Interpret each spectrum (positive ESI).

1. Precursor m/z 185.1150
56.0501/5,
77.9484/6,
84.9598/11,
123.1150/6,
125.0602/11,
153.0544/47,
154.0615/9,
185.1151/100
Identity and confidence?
Small ions: 125.0602 C7H9O2+. tR 0.1 min.

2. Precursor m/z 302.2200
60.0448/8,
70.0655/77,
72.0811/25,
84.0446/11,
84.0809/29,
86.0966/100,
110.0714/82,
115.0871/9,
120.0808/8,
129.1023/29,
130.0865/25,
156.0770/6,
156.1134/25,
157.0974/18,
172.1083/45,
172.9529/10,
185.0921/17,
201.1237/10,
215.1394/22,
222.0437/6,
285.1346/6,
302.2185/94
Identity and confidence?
Ion formula probably C13H28N5O3+. Estimated probability 0.55. tR 0.5 min.

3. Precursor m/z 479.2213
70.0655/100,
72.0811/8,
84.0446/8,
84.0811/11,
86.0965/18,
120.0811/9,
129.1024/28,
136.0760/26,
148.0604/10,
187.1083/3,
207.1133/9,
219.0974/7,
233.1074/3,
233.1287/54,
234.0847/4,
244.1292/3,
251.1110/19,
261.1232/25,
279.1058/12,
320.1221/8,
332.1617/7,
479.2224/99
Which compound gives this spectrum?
Small ions: 136.0760 C8H10NO+, 129.1024 C6H13N2O+, 120.0811 C8H10N+, 86.0965 C5H12N+, 84.0811 C5H10N+, 84.0446 C4H6NO+, 72.0811 C4H10N+, 70.0655 C4H8N+. Possible markers: 136.0760 (tyrosine immonium), 86.0965 (leucine or isoleucine immonium), 70.0655 (proline immonium). Ranked ion formulas (unconfirmed): C24H35N2O6S+, score 0.55. tR 0.5 min.

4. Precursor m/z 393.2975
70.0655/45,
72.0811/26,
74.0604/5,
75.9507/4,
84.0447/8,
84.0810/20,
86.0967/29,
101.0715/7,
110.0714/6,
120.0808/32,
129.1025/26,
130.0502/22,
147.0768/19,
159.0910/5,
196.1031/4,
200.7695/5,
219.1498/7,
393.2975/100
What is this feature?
Small ions: 147.0768 C5H11N2O3+, 130.0502 C5H8NO3+, 129.1025 C6H13N2O+, 120.0808 C8H10N+, 86.0967 C5H12N+, 84.0810 C5H10N+, 72.0811 C4H10N+, 70.0655 C4H8N+. Possible markers: 120.0808 (phenylalanine immonium), 86.0967 (leucine or isoleucine immonium), 84.0810 (lysine or pipecolate immonium). tR 0.7 min.

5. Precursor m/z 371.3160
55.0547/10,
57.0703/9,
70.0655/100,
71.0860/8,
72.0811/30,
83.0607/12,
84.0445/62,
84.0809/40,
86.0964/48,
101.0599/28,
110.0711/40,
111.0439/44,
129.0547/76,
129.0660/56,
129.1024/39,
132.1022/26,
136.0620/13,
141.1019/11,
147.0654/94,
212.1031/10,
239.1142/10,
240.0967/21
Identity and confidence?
Small ions: 147.0654 C6H11O4+, 129.0660 C5H9N2O2+, 129.0547 C6H9O3+, 110.0711 C5H8N3+, 86.0964 C5H12N+, 84.0809 C5H10N+, 84.0445 C4H6NO+, 70.0655 C4H8N+. Possible markers: 110.0711 (histidine immonium), 86.0964 (leucine or isoleucine immonium), 84.0809 (lysine or pipecolate immonium). tR 0.7 min.

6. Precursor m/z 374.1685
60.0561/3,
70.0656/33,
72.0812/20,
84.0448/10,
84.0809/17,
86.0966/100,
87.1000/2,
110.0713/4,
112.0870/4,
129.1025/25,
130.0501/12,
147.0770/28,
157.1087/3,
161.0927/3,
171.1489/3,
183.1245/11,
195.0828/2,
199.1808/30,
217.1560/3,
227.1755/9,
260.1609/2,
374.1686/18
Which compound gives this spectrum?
Ion formula probably C17H25N3NaO5+. Another ion of the same compound would help confirm this. Estimated probability 0.72. tR 1.1 min.

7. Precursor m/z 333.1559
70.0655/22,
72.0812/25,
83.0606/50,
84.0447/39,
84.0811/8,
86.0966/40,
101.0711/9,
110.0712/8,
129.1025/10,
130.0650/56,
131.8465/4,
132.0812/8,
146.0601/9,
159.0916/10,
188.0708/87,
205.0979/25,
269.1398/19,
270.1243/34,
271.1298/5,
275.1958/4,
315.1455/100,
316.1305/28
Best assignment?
Precursor loses NH3 to 316.1305, H2O to 315.1455, CH2O2 + H2O to 269.1398. Fragments: 315.1455 C16H19N4O3+, 188.0708 C11H10NO2+, 130.0650 C9H8N+. Tentatively Glutaminyl-tryptophan, NC(=O)CCC(N)C(=O)NC(Cc1c[nH]c2ccccc12)C(=O)O or a related isomer (C16H20N4O4, [M+H]+). Likely class: Carboxylic acids and derivatives. Estimated probability 0.63. tR 1.6 min.
Candidates for C16H20N4O4 [M+H]+, with the chance of each: 0.63 Glutaminyl-tryptophan, NC(=O)CCC(N)C(=O)NC(Cc1c[nH]c2ccccc12)C(=O)O; 0.04 NC(=O)C(N)CCC(=O)NC(Cc1c[nH]c2ccccc12)C(=O)O; 0.33 not listed

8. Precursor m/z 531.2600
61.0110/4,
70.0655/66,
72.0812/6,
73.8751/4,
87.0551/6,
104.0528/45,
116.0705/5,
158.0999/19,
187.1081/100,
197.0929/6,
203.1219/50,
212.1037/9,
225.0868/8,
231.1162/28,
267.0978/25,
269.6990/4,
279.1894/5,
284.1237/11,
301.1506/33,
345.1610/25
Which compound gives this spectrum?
Small ions: 116.0705 C5H10NO2+, 87.0551 C3H7N2O+, 72.0812 C4H10N+, 70.0655 C4H8N+. Possible markers: 70.0655 (proline immonium). tR 1.6 min.

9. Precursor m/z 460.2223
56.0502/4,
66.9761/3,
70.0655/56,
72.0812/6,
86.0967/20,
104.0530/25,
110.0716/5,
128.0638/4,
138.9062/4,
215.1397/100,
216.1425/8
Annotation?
Ion formula probably C19H34N5O6S+. Estimated probability 0.85. tR 1.7 min.

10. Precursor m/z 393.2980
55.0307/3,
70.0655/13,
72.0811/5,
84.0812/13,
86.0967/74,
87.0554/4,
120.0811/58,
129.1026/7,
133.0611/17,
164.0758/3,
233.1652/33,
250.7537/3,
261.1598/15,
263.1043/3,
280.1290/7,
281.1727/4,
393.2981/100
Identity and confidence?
Small ions: 129.1026 C6H13N2O+, 120.0811 C8H10N+, 87.0554 C3H7N2O+, 86.0967 C5H12N+, 84.0812 C5H10N+, 72.0811 C4H10N+, 70.0655 C4H8N+. Possible markers: 120.0811 (phenylalanine immonium), 86.0967 (leucine or isoleucine immonium), 84.0812 (lysine or pipecolate immonium). tR 1.7 min.

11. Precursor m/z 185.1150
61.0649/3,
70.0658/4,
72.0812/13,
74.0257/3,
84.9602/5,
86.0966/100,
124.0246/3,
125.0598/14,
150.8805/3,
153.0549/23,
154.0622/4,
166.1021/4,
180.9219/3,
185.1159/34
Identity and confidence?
Small ions: 125.0598 C7H9O2+. tR 1.7 min.

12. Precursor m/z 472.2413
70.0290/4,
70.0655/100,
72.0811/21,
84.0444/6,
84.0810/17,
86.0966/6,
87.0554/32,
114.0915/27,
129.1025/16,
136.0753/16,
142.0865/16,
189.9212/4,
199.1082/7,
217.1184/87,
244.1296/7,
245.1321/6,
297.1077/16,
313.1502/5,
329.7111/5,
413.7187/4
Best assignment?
Likely formula C20H33N5O8 ([M+H]+, ion C20H34N5O8+). Estimated probability 0.75. tR 1.9 min.
Candidates for C20H33N5O8 [M+H]+, with the chance of each: 0.13 CC(=O)NC(C(=O)NC(CC(N)=O)C(=O)N1CCCC1C(=O)NC(C(=O)O)C(C)O)C(C)C (in silico); 0.87 not listed

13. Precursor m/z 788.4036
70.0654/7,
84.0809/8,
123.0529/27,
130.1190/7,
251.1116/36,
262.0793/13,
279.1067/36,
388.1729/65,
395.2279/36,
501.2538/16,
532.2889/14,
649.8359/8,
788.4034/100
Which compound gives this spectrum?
Small ions: 84.0809 C5H10N+, 70.0654 C4H8N+. tR 2.1 min.

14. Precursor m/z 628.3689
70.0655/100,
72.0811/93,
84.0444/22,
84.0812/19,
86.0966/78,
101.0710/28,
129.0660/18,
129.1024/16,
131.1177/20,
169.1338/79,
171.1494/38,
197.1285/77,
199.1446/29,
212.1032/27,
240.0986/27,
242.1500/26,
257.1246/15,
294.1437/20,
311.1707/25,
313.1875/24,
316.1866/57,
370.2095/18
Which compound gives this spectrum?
Fragment formulas: 169.1338 C9H17N2O+, 86.0966 C5H12N+, 72.0811 C4H10N+, 70.0655 C4H8N+. Ion formula probably C33H50N5O7+. Estimated probability 0.54. tR 2.2 min.

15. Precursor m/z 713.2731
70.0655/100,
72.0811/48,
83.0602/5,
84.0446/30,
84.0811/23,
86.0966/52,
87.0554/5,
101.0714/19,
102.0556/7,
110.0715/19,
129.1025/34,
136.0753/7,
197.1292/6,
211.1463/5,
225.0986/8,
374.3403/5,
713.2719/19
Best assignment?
Ion formula probably C31H42N6NaO12+. Another ion of the same compound would help confirm this. Estimated probability 0.72. tR 2.6 min.

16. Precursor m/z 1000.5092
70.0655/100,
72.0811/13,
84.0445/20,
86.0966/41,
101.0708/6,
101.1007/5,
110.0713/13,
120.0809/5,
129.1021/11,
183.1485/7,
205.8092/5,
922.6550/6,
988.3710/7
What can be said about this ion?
Small ions: 129.1021 C6H13N2O+, 120.0809 C8H10N+, 110.0713 C5H8N3+, 101.0708 C4H9N2O+, 86.0966 C5H12N+, 84.0445 C4H6NO+, 72.0811 C4H10N+, 70.0655 C4H8N+. Possible markers: 86.0966 (leucine or isoleucine immonium), 84.0445 (glutamate or glutamine fragment), 70.0655 (proline immonium). tR 3.4 min.

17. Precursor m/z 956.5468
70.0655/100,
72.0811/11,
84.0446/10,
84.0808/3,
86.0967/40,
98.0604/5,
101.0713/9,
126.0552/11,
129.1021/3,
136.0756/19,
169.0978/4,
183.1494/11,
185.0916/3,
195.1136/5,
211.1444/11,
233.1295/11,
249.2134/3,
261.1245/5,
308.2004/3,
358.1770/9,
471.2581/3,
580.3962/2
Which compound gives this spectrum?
Small ions: 136.0756 C8H10NO+, 126.0552 C6H8NO2+, 101.0713 C4H9N2O+, 86.0967 C5H12N+, 84.0446 C4H6NO+, 72.0811 C4H10N+, 70.0655 C4H8N+. Possible markers: 136.0756 (tyrosine immonium), 86.0967 (leucine or isoleucine immonium), 70.0655 (proline immonium). tR 3.4 min.

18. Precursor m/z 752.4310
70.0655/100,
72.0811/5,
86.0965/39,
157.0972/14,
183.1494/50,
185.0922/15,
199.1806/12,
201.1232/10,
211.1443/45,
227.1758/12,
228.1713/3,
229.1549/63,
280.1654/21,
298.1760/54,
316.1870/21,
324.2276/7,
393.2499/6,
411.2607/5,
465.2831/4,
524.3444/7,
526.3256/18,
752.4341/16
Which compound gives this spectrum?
Small ions: 157.0972 C7H13N2O2+, 86.0965 C5H12N+, 72.0811 C4H10N+, 70.0655 C4H8N+. Possible markers: 86.0965 (leucine or isoleucine immonium), 70.0655 (proline immonium). tR 3.7 min.

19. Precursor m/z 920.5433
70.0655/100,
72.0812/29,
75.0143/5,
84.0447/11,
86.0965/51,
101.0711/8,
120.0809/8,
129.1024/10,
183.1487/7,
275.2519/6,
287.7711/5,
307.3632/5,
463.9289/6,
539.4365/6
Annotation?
Small ions: 129.1024 C6H13N2O+, 120.0809 C8H10N+, 101.0711 C4H9N2O+, 86.0965 C5H12N+, 84.0447 C4H6NO+, 72.0812 C4H10N+, 70.0655 C4H8N+. Possible markers: 86.0965 (leucine or isoleucine immonium), 70.0655 (proline immonium). tR 3.7 min.

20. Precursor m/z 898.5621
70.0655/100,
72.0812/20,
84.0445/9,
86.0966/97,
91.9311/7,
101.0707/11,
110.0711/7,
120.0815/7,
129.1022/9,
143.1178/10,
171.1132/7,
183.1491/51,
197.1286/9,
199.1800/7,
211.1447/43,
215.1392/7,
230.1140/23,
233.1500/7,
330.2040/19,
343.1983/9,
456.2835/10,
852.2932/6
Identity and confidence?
Small ions: 143.1178 C7H15N2O+, 129.1022 C6H13N2O+, 110.0711 C5H8N3+, 101.0707 C4H9N2O+, 86.0966 C5H12N+, 84.0445 C4H6NO+, 72.0812 C4H10N+, 70.0655 C4H8N+. Possible markers: 86.0966 (leucine or isoleucine immonium), 70.0655 (proline immonium). tR 3.7 min.

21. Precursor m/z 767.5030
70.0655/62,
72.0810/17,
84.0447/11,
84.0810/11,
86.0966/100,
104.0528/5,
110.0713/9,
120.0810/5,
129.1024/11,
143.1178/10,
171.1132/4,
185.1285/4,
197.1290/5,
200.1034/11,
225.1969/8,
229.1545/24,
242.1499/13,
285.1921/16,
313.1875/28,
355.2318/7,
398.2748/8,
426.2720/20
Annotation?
Small ions: 143.1178 C7H15N2O+, 129.1024 C6H13N2O+, 110.0713 C5H8N3+, 86.0966 C5H12N+, 84.0810 C5H10N+, 84.0447 C4H6NO+, 72.0810 C4H10N+, 70.0655 C4H8N+. Possible markers: 86.0966 (leucine or isoleucine immonium), 70.0655 (proline immonium). tR 3.8 min.

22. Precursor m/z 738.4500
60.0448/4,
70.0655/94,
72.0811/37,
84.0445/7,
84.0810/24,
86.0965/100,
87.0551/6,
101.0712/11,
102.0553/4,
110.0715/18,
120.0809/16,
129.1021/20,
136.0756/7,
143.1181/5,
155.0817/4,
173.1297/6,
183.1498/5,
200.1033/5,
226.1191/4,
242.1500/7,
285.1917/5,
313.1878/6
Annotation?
Small ions: 129.1021 C6H13N2O+, 120.0809 C8H10N+, 110.0715 C5H8N3+, 101.0712 C4H9N2O+, 86.0965 C5H12N+, 84.0810 C5H10N+, 72.0811 C4H10N+, 70.0655 C4H8N+. Possible markers: 120.0809 (phenylalanine immonium), 110.0715 (histidine immonium), 86.0965 (leucine or isoleucine immonium). tR 3.8 min.

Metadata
Source: Mus musculus
Instrument: Q Exactive
Method: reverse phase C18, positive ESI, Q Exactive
Material: stomach
Extract: methanol-water (1:1)
Study: ABX 3D Mouse Plates 1-16
